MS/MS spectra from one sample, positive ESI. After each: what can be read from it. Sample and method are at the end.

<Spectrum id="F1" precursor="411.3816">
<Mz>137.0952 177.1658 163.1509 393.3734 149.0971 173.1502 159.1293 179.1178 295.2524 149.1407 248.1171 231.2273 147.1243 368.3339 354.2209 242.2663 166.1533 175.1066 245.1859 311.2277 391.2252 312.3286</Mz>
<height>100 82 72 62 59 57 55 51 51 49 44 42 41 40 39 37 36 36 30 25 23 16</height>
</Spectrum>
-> Neutral losses: H2O to 393.3734. Fragments with one fitting formula: 149.1407 C5H17N4O+, 149.0971 C10H13O+, 147.1243 C5H15N4O+. It comes off at 580 s.

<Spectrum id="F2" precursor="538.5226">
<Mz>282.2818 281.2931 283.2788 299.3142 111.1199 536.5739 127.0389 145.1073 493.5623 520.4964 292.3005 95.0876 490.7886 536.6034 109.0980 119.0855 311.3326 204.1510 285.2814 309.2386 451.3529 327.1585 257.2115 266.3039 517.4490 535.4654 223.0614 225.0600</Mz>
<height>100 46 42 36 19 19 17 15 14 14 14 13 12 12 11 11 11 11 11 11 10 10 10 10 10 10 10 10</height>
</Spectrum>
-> Ion formula C34H68NO3+; adduct and structure open. This scan alone may not settle the call. It comes off at 585 s.

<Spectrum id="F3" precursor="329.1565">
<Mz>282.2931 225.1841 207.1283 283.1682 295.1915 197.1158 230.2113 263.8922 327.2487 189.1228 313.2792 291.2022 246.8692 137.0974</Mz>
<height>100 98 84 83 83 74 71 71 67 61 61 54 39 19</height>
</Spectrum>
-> Neutral losses: C5H8O4 to 197.1158. Fragments with one fitting formula: 137.0974 C9H13O+. It comes off at 594 s.

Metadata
Source: Homo sapiens
MS platform: maXis
Preparation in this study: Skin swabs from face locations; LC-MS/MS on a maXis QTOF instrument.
Material: facial skin swab
Treatment: Colgate facial cleanser
Time: day 1, 4 hours after first use
Project: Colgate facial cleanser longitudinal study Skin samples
Keywords: Facial cleanser, skin, temporal
